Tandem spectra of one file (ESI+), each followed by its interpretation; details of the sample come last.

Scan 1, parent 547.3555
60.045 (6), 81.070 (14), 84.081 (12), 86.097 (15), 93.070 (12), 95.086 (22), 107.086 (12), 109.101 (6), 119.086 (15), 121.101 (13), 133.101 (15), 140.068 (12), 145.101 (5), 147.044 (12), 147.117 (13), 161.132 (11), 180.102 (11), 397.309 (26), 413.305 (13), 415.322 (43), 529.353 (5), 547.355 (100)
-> Small ions: 161.132 C12H17+, 147.117 C11H15+, 145.101 C11H13+, 133.101 C10H13+, 121.101 C9H13+, 119.086 C9H11+, 109.101 C8H13+, 107.086 C8H11+, 95.086 C7H11+, 93.070 C7H9+, 86.097 C5H12N+, 84.081 C5H10N+, 81.070 C6H9+, 60.045 C2H6NO+. Ranked ion formulas (unconfirmed): C31H51N2O4S+, score 0.32. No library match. Elutes at 4.1 min.

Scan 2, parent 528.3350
81.070 (31, C6H9+), 95.086 (39, C7H11+), 107.086 (37, C8H11+), 119.086 (47, C9H11+), 133.101 (47, C10H13+), 145.101 (52, C11H13+), 157.101 (34, C12H13+), 159.117 (65, C12H15+), 161.133 (100, C12H17+), 171.117 (41, C13H15+), 173.133 (54, C13H17+), 185.133 (47, C14H17+), 187.148 (86, C14H19+), 199.148 (73, C15H19+), 201.164 (31, C15H21+), 233.154 (36, C15H21O2+), 245.154 (63, C16H21O2+), 405.279 (40), 423.290 (59, C28H39O3+), 425.305 (44, C28H41O3+), 469.295 (81), 528.337 (38, C28H50NO6S+ (precursor))
-> Tentative composition C28H50NO6S+. Class: Steroids and steroid derivatives. Elutes at 4.1 min.

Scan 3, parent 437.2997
81.070 (52, C6H9+), 93.070 (41, C7H9+), 95.086 (69, C7H11+), 105.070 (39, C8H9+), 107.086 (53, C8H11+), 109.101 (46, C8H13+), 119.086 (64, C9H11+), 121.101 (55, C9H13+), 133.101 (52, C10H13+), 145.101 (56, C11H13+), 147.117 (49, C11H15+), 157.102 (65, C12H13+), 159.117 (63, C12H15+), 161.133 (61, C12H17+), 173.133 (65, C13H17+), 175.148 (45, C13H19+), 185.133 (37, C14H17+), 187.148 (48, C14H19+), 199.148 (54, C15H19+), 201.164 (35, C15H21+), 228.048 (45), 437.301 (100, C27H42NaO3+ (precursor))
-> Tentative composition C27H42NaO3+. This ion alone may not settle the call. Elutes at 4.1 min.

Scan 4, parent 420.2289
130.065 (39, C9H8N+), 166.086 (69, C9H12NO2+), 167.090 (6), 180.102 (21, C10H14NO2+), 291.170 (14, C16H23N2O3+), 295.144 (100, C18H19N2O2+), 296.147 (20), 303.170 (7, C17H23N2O3+)
-> Tentative composition C25H30N3O3+. Elutes at 4.1 min.

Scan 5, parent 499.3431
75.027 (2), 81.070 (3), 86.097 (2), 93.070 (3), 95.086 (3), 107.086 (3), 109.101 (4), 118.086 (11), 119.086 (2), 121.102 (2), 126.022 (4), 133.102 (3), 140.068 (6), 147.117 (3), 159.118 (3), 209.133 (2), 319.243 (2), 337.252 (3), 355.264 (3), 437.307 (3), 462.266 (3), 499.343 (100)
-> Small ions: 159.118 C12H15+, 147.117 C11H15+, 133.102 C10H13+, 121.102 C9H13+, 119.086 C9H11+, 118.086 C5H12NO2+, 109.101 C8H13+, 107.086 C8H11+, 95.086 C7H11+, 93.070 C7H9+, 86.097 C5H12N+, 81.070 C6H9+. Formula: undetermined. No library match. Elutes at 4.2 min.

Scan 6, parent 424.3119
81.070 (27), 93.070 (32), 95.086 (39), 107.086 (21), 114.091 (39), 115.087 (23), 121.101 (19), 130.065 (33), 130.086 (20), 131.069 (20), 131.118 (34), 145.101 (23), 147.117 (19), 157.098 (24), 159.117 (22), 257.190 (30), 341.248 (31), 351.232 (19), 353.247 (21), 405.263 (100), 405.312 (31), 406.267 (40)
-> Small ions: 159.117 C12H15+, 147.117 C11H15+, 145.101 C11H13+, 130.065 C9H8N+, 121.101 C9H13+, 115.087 C5H11N2O+, 107.086 C8H11+, 95.086 C7H11+, 93.070 C7H9+, 81.070 C6H9+. Formula: undetermined. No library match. Elutes at 4.2 min.

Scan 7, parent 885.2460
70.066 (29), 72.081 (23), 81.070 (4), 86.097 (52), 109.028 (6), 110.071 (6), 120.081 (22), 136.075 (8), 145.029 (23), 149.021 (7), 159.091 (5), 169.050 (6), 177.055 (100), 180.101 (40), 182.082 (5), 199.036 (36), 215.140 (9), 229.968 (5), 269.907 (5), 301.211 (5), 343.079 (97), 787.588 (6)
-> Small ions: 86.097 C5H12N+, 72.081 C4H10N+, 70.066 C4H8N+. Formula: undetermined. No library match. Elutes at 4.2 min.

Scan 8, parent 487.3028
81.070 (48, C6H9+), 95.086 (82, C7H11+), 105.070 (50, C8H9+), 107.086 (68, C8H11+), 109.101 (64, C8H13+), 119.085 (79, C9H11+), 121.101 (70, C9H13+), 133.101 (68, C10H13+), 135.117 (40, C10H15+), 145.101 (78, C11H13+), 147.117 (65, C11H15+), 159.117 (98, C12H15+), 161.133 (75, C12H17+), 171.117 (52, C13H15+), 173.133 (73, C13H17+), 175.148 (43, C13H19+), 185.132 (47, C14H17+), 187.148 (70, C14H19+), 199.148 (66, C15H19+), 355.263 (100, C24H35O2+), 373.274 (94, C24H37O3+), 469.289 (39)
-> Composition C29H43O6+; not identified further. A better scan would help confirm this. Elutes at 4.2 min.

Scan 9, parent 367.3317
67.055 (7, C5H7+), 69.070 (6, C5H9+), 70.065 (17, C4H8N+), 72.081 (87, C4H10N+), 73.084 (6), 74.072 (46), 81.070 (10, C6H9+), 89.108 (6, C4H13N2+), 93.070 (7, C7H9+), 95.086 (12, C7H11+), 107.086 (8, C8H11+), 109.101 (7, C8H13+), 121.101 (8, C9H13+), 135.117 (7, C10H15+), 159.117 (4, C12H15+), 295.226 (11), 305.209 (6), 332.295 (68, C22H38NO+ (H2O + NH3 lost)), 333.298 (21), 349.322 (100, C22H41N2O+ (H2O lost)), 350.326 (26), 367.334 (6, C22H43N2O2+ (precursor))
-> A weak lead: FA 18:2;O amide of putrescine, C22H42N2O2, [M+H]+. Elutes at 4.2 min.

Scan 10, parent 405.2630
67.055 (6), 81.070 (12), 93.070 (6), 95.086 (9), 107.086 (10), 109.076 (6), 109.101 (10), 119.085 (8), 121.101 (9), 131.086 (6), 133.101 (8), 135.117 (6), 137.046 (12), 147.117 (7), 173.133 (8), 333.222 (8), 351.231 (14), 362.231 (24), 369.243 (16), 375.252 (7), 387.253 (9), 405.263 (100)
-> Precursor loses H2O to 387.253, CH2O to 375.252, 2 H2O to 369.243, 3 H2O to 351.231. Small ions: 173.133 C13H17+, 147.117 C11H15+, 135.117 C10H15+, 133.101 C10H13+, 131.086 C10H11+, 121.101 C9H13+, 119.085 C9H11+, 109.101 C8H13+, 109.076 C6H9N2+, 107.086 C8H11+, 95.086 C7H11+, 93.070 C7H9+, 81.070 C6H9+, 67.055 C5H7+. Formula: undetermined. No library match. Elutes at 4.1 min.

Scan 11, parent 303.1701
81.070 (4, C6H9+), 124.076 (23, C7H10NO+), 180.102 (100, C10H14NO2+), 181.105 (11)
-> Tentative composition C17H23N2O3+. Elutes at 4.2 min.

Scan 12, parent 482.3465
75.027 (60), 81.070 (15, C6H9+), 92.053 (19), 93.070 (12, C7H9+), 95.086 (23, C7H11+), 107.086 (24, C8H11+), 109.101 (14, C8H13+), 119.086 (14, C9H11+), 121.101 (16, C9H13+), 133.101 (15, C10H13+), 135.117 (11, C10H15+), 145.101 (25, C11H13+), 147.117 (28, C11H15+), 159.117 (25, C12H15+), 161.133 (26, C12H17+), 162.113 (16, C7H16NO3+), 173.132 (14, C13H17+), 187.148 (14, C14H19+), 213.164 (11, C16H21+), 411.289 (37, C27H39O3+ (H9NO3 lost)), 429.300 (100, C27H41O4+ (2 H2O + NH3 lost)), 430.304 (39)
-> Ion C27H48NO6+, likely [M+NH4]+ of C27H44O6; structure open. Class: Steroids and steroid derivatives. Elutes at 4.1 min.

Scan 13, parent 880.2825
109.028 (18, C6H5O2+), 127.039 (9, C6H7O3+), 145.028 (12, C9H5O2+), 169.050 (15, C8H9O4+), 177.055 (100, C10H9O3+), 178.058 (10), 303.085 (5, C16H15O6+), 345.097 (5, C18H17O7+)
-> Tentatively COc1cc(C=CC(=O)OCC2OC(COC(C)=O)(OC3OC(COC(C)=O)C(O)C(OC(C)=O)C3OC(C)=O)C(OC(=O)C=Cc3ccc(O)c(OC)c3)C2O)ccc1O or a related isomer (C40H46O21, [M+NH4]+). Class: Carboxylic acids and derivatives. Elutes at 4.2 min.
Candidates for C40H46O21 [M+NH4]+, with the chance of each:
COc1cc(C=CC(=O)OCC2OC(COC(C)=O)(OC3OC(COC(C)=O)C(OC(C)=O)C(O)C3OC(C)=O)C(OC(=O)C=Cc3ccc(O)c(OC)c3)C2O)ccc1O, p=0.30
COc1cc(C=CC(=O)OCC2OC(COC(C)=O)(OC3OC(COC(C)=O)C(O)C(OC(C)=O)C3OC(C)=O)C(OC(=O)C=Cc3ccc(O)c(OC)c3)C2O)ccc1O, p=0.19
COc1cc(C=CC(=O)OCC2OC(COC(C)=O)(OC3OC(COC(C)=O)C(OC(C)=O)C(OC(C)=O)C3O)C(OC(=O)C=Cc3ccc(O)c(OC)c3)C2O)ccc1O, p=0.09
other, p=0.42

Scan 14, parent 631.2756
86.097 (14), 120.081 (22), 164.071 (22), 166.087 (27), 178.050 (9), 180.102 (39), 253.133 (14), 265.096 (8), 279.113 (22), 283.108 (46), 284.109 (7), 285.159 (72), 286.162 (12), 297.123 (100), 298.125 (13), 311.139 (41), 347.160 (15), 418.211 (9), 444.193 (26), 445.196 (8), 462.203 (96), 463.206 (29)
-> Small ions: 86.097 C5H12N+. Formula: undetermined. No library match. Elutes at 4.2 min.

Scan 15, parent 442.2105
81.070 (15, C6H9+), 93.070 (9, C7H9+), 95.086 (20, C7H11+), 107.086 (17, C8H11+), 109.101 (14, C8H13+), 119.086 (11, C9H11+), 121.101 (11, C9H13+), 133.101 (15, C10H13+), 135.117 (10, C10H15+), 145.101 (12, C11H13+), 147.117 (10, C11H15+), 159.117 (16, C12H15+), 161.133 (11, C12H17+), 173.133 (16, C13H17+), 187.148 (12, C14H19+), 188.068 (17, C9H11NNaO2+), 202.084 (39, C10H13NNaO2+), 313.152 (23, C16H22N2NaO3+), 317.126 (34, C18H18N2NaO2+), 318.129 (9), 325.152 (19, C17H22N2NaO3+), 442.210 (100, C25H29N3NaO3+ (precursor))
-> Tentative composition C25H29N3NaO3+. Elutes at 4.2 min.

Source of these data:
Source: Mus musculus
Mass spectrometer: Q Exactive
Study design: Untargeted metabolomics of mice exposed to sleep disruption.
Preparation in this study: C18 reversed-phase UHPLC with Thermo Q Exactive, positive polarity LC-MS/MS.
Strain: C57BL/6N
Method: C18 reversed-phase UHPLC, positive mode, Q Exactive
Treatment: sleep disruption (group not specified)
Project: ONR MouseStudy
